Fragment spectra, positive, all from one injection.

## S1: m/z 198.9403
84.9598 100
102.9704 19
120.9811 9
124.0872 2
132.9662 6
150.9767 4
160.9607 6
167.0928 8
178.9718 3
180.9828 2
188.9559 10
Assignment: Likely inorganic or metal-containing ion. Confidence 0.80.

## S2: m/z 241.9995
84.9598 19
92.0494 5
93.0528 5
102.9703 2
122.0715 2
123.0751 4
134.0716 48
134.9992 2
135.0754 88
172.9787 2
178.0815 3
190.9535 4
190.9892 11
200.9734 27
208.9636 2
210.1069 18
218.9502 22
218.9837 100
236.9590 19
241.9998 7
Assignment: Likely inorganic or metal-containing ion. A better scan would help confirm this. Confidence 0.78.

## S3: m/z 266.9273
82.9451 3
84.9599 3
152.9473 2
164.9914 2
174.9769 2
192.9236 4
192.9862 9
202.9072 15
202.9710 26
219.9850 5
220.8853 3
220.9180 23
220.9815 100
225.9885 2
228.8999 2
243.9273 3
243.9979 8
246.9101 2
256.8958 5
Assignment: Likely inorganic or metal-containing ion. Confidence 0.80.

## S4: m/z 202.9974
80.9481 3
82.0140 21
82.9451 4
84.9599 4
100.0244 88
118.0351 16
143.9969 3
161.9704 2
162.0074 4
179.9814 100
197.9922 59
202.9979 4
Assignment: Reads as magnesium adduct ion (MgC4H7N2O4S+). Confidence 0.50.

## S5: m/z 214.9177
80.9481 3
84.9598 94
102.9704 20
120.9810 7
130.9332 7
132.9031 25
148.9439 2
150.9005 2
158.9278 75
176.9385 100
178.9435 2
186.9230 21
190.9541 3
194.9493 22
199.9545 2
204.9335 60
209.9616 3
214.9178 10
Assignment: Likely inorganic or metal-containing ion. Confidence 0.80.

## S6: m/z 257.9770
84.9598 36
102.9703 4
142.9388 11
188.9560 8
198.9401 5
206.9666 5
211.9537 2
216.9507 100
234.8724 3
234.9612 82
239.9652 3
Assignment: Likely inorganic or metal-containing ion. Confidence 0.80.

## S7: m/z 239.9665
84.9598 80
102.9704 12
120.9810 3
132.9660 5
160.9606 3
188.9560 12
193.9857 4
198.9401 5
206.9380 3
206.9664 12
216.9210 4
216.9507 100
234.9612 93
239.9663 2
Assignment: Likely inorganic or metal-containing ion. Confidence 0.80.

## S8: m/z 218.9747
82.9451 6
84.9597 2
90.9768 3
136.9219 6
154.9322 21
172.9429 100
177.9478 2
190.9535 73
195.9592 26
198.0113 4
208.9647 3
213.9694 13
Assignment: Likely inorganic or metal-containing ion. Confidence 0.80.

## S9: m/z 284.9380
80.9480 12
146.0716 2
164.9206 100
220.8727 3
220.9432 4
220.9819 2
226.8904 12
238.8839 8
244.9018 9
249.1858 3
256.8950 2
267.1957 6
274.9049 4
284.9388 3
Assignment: Likely inorganic or metal-containing ion. Confidence 0.80.

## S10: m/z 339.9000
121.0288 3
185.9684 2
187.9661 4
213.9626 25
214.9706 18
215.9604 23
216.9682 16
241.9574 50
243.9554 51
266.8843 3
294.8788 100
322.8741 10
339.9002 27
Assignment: Likely inorganic or metal-containing ion. Confidence 0.80.

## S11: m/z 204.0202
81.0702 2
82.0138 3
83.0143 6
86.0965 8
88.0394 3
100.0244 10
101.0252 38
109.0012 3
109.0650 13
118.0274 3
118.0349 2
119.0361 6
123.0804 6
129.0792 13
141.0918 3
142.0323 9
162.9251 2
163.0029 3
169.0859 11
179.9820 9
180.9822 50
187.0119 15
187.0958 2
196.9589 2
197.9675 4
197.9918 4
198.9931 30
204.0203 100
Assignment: Unknown.

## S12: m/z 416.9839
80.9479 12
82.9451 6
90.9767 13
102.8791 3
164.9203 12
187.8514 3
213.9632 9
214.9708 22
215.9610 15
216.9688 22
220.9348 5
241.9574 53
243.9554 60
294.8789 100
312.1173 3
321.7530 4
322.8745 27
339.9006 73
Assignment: Likely inorganic or metal-containing ion. Confidence 0.80.

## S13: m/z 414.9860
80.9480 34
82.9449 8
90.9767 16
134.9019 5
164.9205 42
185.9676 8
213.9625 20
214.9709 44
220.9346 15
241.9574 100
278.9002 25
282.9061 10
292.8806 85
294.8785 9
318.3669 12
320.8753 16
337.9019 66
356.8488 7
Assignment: Likely inorganic or metal-containing ion. Confidence 0.80.

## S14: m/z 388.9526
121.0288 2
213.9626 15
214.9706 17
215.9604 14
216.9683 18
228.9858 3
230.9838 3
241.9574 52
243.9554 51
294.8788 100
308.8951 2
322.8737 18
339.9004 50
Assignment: Likely inorganic or metal-containing ion. Confidence 0.80.

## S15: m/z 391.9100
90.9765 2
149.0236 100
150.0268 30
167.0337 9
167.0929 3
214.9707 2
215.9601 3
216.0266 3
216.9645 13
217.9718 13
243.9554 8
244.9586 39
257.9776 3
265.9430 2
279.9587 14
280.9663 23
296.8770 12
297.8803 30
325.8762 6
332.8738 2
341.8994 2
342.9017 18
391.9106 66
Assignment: Likely inorganic or metal-containing ion. Confidence 0.80.

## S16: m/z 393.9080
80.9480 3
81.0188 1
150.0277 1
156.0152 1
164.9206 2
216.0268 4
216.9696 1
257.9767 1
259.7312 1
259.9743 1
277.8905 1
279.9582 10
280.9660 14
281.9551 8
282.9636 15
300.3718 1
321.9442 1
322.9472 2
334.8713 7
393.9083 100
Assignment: Likely inorganic or metal-containing ion. Confidence 0.80.

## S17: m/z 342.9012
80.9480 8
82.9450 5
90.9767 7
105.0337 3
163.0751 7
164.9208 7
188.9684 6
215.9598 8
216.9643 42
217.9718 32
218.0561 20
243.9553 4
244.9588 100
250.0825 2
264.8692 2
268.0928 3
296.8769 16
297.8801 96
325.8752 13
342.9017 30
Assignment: Likely inorganic or metal-containing ion. Confidence 0.80.

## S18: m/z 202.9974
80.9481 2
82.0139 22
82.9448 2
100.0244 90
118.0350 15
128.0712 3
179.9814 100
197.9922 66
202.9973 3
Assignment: Reads as magnesium adduct ion (MgC4H7N2O4S+). Confidence 0.50.

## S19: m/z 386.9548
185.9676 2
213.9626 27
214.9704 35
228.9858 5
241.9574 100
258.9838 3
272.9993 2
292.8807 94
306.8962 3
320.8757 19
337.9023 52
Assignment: Likely inorganic or metal-containing ion. Confidence 0.80.

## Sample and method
Instrument: Q Exactive
Preparation in this study: Sponge extracts analyzed on a Q Exactive in positive ESI mode, with or without post-column metal infusion.
Material: sponge extract
Method: positive mode, V/Ca/Mg infusion
Title: 06102022 QE pos-mode
